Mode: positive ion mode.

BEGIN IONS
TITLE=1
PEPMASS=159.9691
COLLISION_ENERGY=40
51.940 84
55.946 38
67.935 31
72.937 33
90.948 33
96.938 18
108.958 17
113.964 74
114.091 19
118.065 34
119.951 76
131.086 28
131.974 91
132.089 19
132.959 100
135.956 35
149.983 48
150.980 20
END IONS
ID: Likely inorganic or metal-containing ion. Confidence 0.80. Elutes at 8.4 min.

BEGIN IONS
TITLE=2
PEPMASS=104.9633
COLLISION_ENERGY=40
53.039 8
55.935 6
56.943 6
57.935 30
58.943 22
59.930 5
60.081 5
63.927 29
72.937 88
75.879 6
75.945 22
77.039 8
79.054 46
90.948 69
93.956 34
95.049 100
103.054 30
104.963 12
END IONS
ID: Precursor loses CH4O to 72.937. The spectrum may be mixed. Elutes at 8.4 min.

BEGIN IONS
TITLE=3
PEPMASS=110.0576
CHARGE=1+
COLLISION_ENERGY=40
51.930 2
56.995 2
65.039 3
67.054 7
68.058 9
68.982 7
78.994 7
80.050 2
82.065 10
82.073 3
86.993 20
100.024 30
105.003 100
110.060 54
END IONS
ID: Unassigned. Elutes at 8.4 min.

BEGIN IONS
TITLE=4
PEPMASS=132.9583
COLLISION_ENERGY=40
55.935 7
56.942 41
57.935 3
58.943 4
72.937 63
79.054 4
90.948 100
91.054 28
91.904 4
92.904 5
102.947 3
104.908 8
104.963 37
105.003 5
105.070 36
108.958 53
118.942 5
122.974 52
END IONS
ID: Likely inorganic or metal-containing ion. Confidence 0.80. Elutes at 8.4 min.

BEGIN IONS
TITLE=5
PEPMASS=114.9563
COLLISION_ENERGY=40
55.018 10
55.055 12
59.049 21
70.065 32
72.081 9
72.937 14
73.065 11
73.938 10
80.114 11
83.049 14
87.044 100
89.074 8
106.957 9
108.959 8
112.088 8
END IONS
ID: Not annotated. Elutes at 8.4 min.

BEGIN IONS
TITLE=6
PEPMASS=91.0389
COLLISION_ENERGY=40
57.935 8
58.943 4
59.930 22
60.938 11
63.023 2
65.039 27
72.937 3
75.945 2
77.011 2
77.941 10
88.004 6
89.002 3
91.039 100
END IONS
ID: Best ion formula, uncertain: C3H7O3+. The call may need more than this one scan. Elutes at 8.4 min.

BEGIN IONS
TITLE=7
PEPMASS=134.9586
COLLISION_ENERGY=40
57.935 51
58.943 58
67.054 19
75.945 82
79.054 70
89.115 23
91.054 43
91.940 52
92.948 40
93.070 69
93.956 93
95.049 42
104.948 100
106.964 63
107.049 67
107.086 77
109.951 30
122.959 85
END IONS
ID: Likely inorganic or metal-containing ion. Confidence 0.80. Elutes at 8.4 min.

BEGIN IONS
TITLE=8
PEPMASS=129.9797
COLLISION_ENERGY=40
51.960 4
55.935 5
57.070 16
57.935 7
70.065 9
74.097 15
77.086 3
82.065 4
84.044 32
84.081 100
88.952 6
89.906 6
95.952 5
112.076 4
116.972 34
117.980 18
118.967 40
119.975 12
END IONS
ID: Unassigned. Elutes at 8.4 min.

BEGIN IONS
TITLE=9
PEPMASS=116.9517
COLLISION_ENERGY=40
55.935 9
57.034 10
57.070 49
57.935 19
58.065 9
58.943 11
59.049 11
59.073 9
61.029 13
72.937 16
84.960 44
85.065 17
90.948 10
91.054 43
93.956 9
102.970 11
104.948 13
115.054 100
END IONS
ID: Unknown. The spectrum may be mixed. Elutes at 8.6 min.

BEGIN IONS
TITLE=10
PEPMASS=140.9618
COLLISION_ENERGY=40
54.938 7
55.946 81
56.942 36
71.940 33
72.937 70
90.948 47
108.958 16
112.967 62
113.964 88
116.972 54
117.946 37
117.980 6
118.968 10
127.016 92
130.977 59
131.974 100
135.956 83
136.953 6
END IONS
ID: Likely inorganic or metal-containing ion. Confidence 0.80. Elutes at 8.6 min.

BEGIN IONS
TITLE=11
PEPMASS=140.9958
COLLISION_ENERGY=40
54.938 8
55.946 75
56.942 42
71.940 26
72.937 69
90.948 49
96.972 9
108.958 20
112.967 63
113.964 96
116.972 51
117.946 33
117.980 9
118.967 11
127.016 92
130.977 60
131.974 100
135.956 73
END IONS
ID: Likely inorganic or metal-containing ion. Confidence 0.80. The spectrum may be mixed. Elutes at 8.7 min.

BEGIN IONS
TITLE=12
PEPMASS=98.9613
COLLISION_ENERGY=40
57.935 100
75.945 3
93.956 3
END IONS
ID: Likely inorganic or metal-containing ion. Confidence 0.80. The spectrum may be mixed. Elutes at 8.7 min.

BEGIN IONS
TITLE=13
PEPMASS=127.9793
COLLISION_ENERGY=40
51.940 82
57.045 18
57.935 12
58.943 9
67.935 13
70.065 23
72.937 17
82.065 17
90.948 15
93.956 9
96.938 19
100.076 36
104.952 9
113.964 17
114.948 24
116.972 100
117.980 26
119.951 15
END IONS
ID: Likely inorganic or metal-containing ion. Confidence 0.80. The spectrum may be mixed. Elutes at 8.7 min.

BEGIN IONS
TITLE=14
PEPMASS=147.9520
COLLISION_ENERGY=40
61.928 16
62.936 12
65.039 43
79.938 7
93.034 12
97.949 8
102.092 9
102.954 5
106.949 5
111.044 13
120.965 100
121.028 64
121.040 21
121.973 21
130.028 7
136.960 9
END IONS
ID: Not annotated. Elutes at 8.7 min.

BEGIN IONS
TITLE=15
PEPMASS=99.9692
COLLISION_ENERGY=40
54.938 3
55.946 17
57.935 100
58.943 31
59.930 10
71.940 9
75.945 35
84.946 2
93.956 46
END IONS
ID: Likely inorganic or metal-containing ion. Confidence 0.80. The spectrum may be mixed. Elutes at 8.8 min.

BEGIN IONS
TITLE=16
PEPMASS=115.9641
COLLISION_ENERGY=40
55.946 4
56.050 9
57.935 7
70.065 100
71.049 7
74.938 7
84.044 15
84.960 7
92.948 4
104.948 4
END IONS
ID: No annotation. Elutes at 8.8 min.

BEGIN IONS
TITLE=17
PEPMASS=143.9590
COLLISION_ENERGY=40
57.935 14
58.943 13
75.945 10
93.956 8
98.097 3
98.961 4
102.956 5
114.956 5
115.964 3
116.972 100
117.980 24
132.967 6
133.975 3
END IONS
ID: Likely inorganic or metal-containing ion. Confidence 0.80. Elutes at 8.8 min.

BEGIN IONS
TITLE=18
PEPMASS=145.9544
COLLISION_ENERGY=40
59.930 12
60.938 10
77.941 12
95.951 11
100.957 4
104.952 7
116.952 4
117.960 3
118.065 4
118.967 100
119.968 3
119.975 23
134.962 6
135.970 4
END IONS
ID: Likely inorganic or metal-containing ion. Confidence 0.80. Elutes at 8.9 min.

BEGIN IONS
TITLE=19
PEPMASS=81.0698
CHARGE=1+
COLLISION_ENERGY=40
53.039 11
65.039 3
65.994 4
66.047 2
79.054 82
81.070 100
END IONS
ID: Composition C6H9+; not identified further. Elutes at 8.9 min.

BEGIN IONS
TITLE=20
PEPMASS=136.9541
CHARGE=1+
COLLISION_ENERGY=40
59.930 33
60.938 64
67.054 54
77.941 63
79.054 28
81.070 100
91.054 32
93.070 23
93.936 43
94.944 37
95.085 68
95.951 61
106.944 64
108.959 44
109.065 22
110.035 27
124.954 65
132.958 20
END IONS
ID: Likely inorganic or metal-containing ion. Confidence 0.80. Elutes at 9.0 min.

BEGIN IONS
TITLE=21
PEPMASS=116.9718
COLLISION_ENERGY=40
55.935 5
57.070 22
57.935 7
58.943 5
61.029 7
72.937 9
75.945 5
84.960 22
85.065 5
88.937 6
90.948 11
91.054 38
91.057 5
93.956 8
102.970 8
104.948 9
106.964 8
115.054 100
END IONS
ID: Unknown. The spectrum may be mixed. Elutes at 9.0 min.

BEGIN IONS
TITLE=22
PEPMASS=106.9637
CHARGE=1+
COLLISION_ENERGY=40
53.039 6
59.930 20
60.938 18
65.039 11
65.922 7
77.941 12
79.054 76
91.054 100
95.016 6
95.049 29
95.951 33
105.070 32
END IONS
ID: Not annotated. Elutes at 9.0 min.

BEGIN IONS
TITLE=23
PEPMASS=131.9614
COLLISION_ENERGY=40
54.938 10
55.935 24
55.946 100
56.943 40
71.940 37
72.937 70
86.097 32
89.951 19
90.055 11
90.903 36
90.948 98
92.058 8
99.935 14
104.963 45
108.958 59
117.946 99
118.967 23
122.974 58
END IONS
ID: Likely inorganic or metal-containing ion. Confidence 0.80. Elutes at 9.1 min.

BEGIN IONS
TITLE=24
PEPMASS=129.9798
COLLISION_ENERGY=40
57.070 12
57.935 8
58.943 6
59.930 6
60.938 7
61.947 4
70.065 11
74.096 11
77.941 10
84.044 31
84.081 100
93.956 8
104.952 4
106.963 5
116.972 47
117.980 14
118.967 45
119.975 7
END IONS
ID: Unassigned. Elutes at 9.1 min.

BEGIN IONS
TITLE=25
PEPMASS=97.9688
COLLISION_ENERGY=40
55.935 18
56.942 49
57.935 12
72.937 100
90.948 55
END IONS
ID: Likely inorganic or metal-containing ion. Confidence 0.80. Elutes at 9.1 min.

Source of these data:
Sample origin: Homo sapiens
Mass spectrometer: Thermo Q Exactive HF-X Orbitrap
Run details: method: reversed phase C18, positive mode; material: monocytes (cultured cells); treatment: beta-glucan; chromatography: Reversed phase; ACQUITY UPLC BEH C18 (100 x 2.1mm,1.7um); sample source: Cultured cells
Title: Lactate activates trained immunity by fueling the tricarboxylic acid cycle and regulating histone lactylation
